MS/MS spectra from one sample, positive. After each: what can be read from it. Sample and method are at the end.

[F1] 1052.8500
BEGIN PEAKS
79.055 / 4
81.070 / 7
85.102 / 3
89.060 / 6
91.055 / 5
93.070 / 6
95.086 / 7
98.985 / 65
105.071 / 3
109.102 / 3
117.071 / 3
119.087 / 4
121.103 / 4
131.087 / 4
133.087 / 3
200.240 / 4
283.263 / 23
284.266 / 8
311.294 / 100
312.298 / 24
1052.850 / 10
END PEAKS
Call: Fragments with one fitting formula: 95.086 C7H11+, 93.070 C7H9+, 91.055 C7H7+, 89.060 C4H9O2+, 81.070 C6H9+. Observed at 7.7 min.

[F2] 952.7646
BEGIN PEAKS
255.231 / 15 <C16H31O2+>
256.235 / 3
283.262 / 100 <C18H35O2+>
284.266 / 20
311.294 / 14 <C20H39O2+>
312.297 / 3
952.764 / 3 <C52H106NO13+ (precursor)>
END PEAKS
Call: C52H106NO13+; most likely C52H102O13 as [M+NH4]+. No structure assigned. Observed at 7.6 min.
Candidates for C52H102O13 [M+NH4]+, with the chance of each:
- CCCCCCCCCCCCCCCC(=O)OCCOCCOCCOCCOCCOCCOCCOCCOCCOCCOC(=O)CCCCCCCCCCCCCCC, p=45%
- CCCCCCCCCCCCCCCCCC(=O)OCCOCCOCCOCCOCCOCCOCCOCCOCCOCCOC(=O)CCCCCCCCCCCCC (in silico), p=6%
- none of these, p=49%

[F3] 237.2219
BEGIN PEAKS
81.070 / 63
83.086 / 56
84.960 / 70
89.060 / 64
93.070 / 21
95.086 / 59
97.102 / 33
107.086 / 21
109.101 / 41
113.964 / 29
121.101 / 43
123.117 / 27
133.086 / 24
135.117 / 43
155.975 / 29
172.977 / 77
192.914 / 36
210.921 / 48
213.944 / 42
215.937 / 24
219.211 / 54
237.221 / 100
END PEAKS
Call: Fragments with one fitting formula: 135.117 C10H15+, 123.117 C9H15+, 121.101 C9H13+, 109.101 C8H13+, 107.086 C8H11+, 97.102 C7H13+, 95.086 C7H11+, 93.070 C7H9+, 83.086 C6H11+, 81.070 C6H9+. Observed at 7.8 min.

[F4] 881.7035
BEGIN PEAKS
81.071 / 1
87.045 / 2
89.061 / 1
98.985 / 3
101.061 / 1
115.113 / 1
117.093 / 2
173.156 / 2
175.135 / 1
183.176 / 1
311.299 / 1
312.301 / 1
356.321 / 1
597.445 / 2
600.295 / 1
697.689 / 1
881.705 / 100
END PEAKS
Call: Fragments with one fitting formula: 101.061 C5H9O2+, 89.061 C4H9O2+, 81.071 C6H9+. Commonly read as 89.061 (polyethylene glycol unit), though other structures fit. Observed at 7.5 min.

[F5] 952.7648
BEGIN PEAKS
95.085 / 2
255.231 / 26 <C16H31O2+>
256.235 / 4
283.263 / 100 <C18H35O2+>
284.266 / 20
311.294 / 24 <C20H39O2+>
312.297 / 5
952.779 / 3 <C52H106NO13+ (precursor)>
END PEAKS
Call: C52H106NO13+; most likely C52H102O13 as [M+NH4]+. No structure assigned. Likely class: Glycerolipids. Observed at 7.7 min.
Candidates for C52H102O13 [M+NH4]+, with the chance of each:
- CCCCCCCCCCCCCCCC(=O)OCCOCCOCCOCCOCCOCCOCCOCCOCCOCCOC(=O)CCCCCCCCCCCCCCC, p=45%
- CCCCCCCCCCCCCCCCCC(=O)OCCOCCOCCOCCOCCOCCOCCOCCOCCOCCOC(=O)CCCCCCCCCCCCC (in silico), p=6%
- none of these, p=49%

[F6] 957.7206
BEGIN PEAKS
81.071 / 1
87.045 / 1
89.060 / 1
133.086 / 1
307.263 / 1 <C20H35O2+>
309.279 / 1
673.447 / 1 <C34H66NaO11+>
701.480 / 2 <C36H70NaO11+>
702.477 / 1
879.621 / 1
957.720 / 100 <C52H102NaO13+ (precursor)>
END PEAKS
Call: C52H102NaO13+; most likely C52H102O13 as [M+Na]+. No structure assigned. Likely class: Glycerolipids. This ion alone may not settle the call. Observed at 7.7 min.

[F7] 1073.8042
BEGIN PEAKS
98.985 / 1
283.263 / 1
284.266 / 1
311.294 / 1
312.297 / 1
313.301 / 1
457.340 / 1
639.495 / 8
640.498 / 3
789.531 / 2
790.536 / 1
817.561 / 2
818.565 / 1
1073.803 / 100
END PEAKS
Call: Ion formula probably C58H114NaO15+. This scan alone may not settle the call. Observed at 7.5 min.

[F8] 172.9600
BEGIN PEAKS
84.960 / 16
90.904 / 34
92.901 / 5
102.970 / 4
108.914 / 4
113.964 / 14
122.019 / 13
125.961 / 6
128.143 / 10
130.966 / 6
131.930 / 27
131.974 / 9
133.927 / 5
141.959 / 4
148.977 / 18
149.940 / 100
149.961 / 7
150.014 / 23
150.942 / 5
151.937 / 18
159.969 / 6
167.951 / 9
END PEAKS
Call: Reads as inorganic or metal-containing ion. Observed at 7.8 min.

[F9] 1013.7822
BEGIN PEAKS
117.091 / 1 <C6H13O2+>
173.153 / 1 <C10H21O2+>
311.294 / 1 <C20H39O2+>
312.297 / 1
313.300 / 1
729.510 / 3 <C38H74NaO11+>
730.515 / 2
1013.782 / 100 <C56H110NaO13+ (precursor)>
END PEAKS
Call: Ion formula probably C56H110NaO13+. Observed at 7.6 min.
Candidates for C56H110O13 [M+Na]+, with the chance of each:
- CCCCCCCCCCCCCCCCCC(=O)OCCOCCOCCOCCOCCOCCOCCOCCOCCOCCOC(=O)CCCCCCCCCCCCCCCCC, p=46%
- none of these, p=54%

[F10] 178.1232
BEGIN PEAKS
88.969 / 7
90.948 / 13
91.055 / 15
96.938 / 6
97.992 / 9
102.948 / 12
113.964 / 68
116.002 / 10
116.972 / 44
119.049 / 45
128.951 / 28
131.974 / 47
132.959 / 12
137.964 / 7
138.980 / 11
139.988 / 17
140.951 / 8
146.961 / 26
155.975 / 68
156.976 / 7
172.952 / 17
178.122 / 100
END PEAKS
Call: Ion formula probably C11H16NO+. Much of the strong signal is not assigned to this ion. Observed at 7.8 min.

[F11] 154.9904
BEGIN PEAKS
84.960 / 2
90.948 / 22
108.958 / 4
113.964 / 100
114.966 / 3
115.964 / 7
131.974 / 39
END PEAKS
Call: Reads as inorganic or metal-containing ion. Observed at 7.9 min.

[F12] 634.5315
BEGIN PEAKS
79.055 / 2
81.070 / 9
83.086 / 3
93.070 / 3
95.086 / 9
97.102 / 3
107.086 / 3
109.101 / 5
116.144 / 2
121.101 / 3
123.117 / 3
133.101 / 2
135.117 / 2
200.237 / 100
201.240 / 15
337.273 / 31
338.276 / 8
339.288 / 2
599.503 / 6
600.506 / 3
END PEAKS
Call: Fragments with one fitting formula: 109.101 C8H13+, 95.086 C7H11+, 81.070 C6H9+. Observed at 7.6 min.

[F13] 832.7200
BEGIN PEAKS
200.237 / 31 <C13H30N+>
311.294 / 100 <C20H39O2+>
312.297 / 22
END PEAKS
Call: Ion formula probably C48H98NO9+. Observed at 7.7 min.

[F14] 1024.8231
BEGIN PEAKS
81.070 / 2
85.102 / 2
89.060 / 3
95.086 / 3
98.984 / 23
283.263 / 100 <C18H35O2+>
284.266 / 19
311.294 / 94 <C20H39O2+>
312.297 / 20
1024.822 / 3 <C56H114NO14+ (precursor)>
END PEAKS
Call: Ion formula probably C56H114NO14+. Observed at 7.5 min.
Candidates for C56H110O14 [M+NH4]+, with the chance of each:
- CCCCCCCCCCCCCCCCCC(=O)OCCOCCOCCOCCOCCOCCOCCOCCOCCOCCOCCOC(=O)CCCCCCCCCCCCCCC, p=53%
- none of these, p=47%

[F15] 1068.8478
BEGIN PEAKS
89.060 / 2
95.086 / 2
283.263 / 100 <C18H35O2+>
284.266 / 18
311.294 / 94 <C20H39O2+>
312.297 / 20
1068.848 / 3 <C58H118NO15+ (precursor)>
END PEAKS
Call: Likely CCCCCCCCCCCCCCCCCC(=O)OCCOCCOCCOCCOCCOCCOCCOCCOCCOCCOCCOCCOC(=O)CCCCCCCCCCCCCCC or a close isomer (C58H114O15, [M+NH4]+). Observed at 7.6 min.
Candidates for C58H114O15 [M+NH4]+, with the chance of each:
- CCCCCCCCCCCCCCCCCC(=O)OCCOCCOCCOCCOCCOCCOCCOCCOCCOCCOCCOCCOC(=O)CCCCCCCCCCCCCCC, p=74%
- none of these, p=26%

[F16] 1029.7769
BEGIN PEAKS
283.263 / 1 <C18H35O2+>
284.266 / 1
311.293 / 1
312.297 / 1
745.506 / 2 <C38H74NaO12+>
746.509 / 1
773.537 / 2 <C40H78NaO12+>
774.541 / 1
1029.777 / 100 <C56H110NaO14+ (precursor)>
END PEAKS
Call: [M+Na]+ of C56H110O14; a weak lead is CCCCCCCCCCCCCCCCCC(=O)OCCOCCOCCOCCOCCOCCOCCOCCOCCOCCOCCOC(=O)CCCCCCCCCCCCCCC or something close to it. Observed at 7.6 min.
Candidates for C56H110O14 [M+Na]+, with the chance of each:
- CCCCCCCCCCCCCCCCCC(=O)OCCOCCOCCOCCOCCOCCOCCOCCOCCOCCOCCOC(=O)CCCCCCCCCCCCCCC, p=68%
- none of these, p=32%

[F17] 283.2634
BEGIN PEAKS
81.070 / 56 <C6H9+>
83.086 / 74 <C6H11+>
85.102 / 43 <C6H13+>
93.070 / 33 <C7H9+>
95.086 / 62 <C7H11+>
97.065 / 33 <C6H9O+>
97.102 / 68 <C7H13+>
99.081 / 33 <C6H11O+>
107.086 / 34 <C8H11+>
109.101 / 38 <C8H13+>
111.081 / 25 <C7H11O+>
111.117 / 24 <C8H15+>
121.101 / 51 <C9H13+>
125.096 / 29 <C8H13O+>
135.117 / 57 <C10H15+>
139.112 / 30 <C9H15O+>
149.132 / 42 <C11H17+>
153.127 / 23 <C10H17O+>
163.148 / 32
186.221 / 100
247.242 / 51 <C18H31+>
265.252 / 26 <C18H33O+>
END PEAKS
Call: Composition C18H35O2+; not identified further. This ion alone may not settle the call. Observed at 7.7 min.

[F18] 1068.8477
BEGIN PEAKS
89.060 / 3
95.086 / 3
283.263 / 100 <C18H35O2+>
284.266 / 19
311.294 / 95 <C20H39O2+>
312.297 / 20
1068.848 / 3 <C58H118NO15+ (precursor)>
END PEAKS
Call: Likely CCCCCCCCCCCCCCCCCC(=O)OCCOCCOCCOCCOCCOCCOCCOCCOCCOCCOCCOCCOC(=O)CCCCCCCCCCCCCCC or a close isomer (C58H114O15, [M+NH4]+). Observed at 7.5 min.
Candidates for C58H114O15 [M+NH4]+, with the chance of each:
- CCCCCCCCCCCCCCCCCC(=O)OCCOCCOCCOCCOCCOCCOCCOCCOCCOCCOCCOCCOC(=O)CCCCCCCCCCCCCCC, p=74%
- none of these, p=26%

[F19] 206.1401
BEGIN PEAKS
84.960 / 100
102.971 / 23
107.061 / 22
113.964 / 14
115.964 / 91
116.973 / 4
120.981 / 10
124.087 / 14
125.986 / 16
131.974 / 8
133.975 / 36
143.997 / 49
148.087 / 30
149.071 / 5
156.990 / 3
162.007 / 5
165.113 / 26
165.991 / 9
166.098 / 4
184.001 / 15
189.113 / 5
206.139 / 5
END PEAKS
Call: Ion formula probably C10H16N5+. This scan alone may not settle the call. Much of the strong signal is not assigned to this ion. Observed at 7.9 min.

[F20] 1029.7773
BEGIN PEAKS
98.985 / 2
283.267 / 1
284.271 / 1
311.294 / 1 <C20H39O2+>
312.297 / 1
313.306 / 1
745.507 / 2 <C38H74NaO12+>
746.513 / 1
773.539 / 2 <C40H78NaO12+>
774.535 / 1
1029.777 / 100 <C56H110NaO14+ (precursor)>
END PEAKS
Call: [M+Na]+ of C56H110O14; a weak lead is CCCCCCCCCCCCCCCCCC(=O)OCCOCCOCCOCCOCCOCCOCCOCCOCCOCCOCCOC(=O)CCCCCCCCCCCCCCC or something close to it. Observed at 7.5 min.
Candidates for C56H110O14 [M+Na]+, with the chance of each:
- CCCCCCCCCCCCCCCCCC(=O)OCCOCCOCCOCCOCCOCCOCCOCCOCCOCCOCCOC(=O)CCCCCCCCCCCCCCC, p=67%
- none of these, p=33%

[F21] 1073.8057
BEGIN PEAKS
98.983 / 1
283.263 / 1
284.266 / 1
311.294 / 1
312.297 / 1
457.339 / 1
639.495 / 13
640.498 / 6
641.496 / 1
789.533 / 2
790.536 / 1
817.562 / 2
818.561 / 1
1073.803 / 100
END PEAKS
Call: Ion formula probably C58H114NaO15+. This scan alone may not settle the call. Observed at 7.6 min.

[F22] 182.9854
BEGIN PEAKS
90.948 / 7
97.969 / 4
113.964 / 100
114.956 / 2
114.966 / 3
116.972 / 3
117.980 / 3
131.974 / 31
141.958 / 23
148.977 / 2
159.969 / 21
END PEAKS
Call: Reads as inorganic or metal-containing ion. Observed at 7.8 min.

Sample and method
Sample origin: Homo sapiens
Mass spectrometer: Q Exactive
Preparation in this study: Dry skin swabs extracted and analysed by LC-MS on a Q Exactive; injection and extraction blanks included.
Sample: material: skin swab, left hip (dry swab); time: 10 days since placement; clinical group: post rupture
Project: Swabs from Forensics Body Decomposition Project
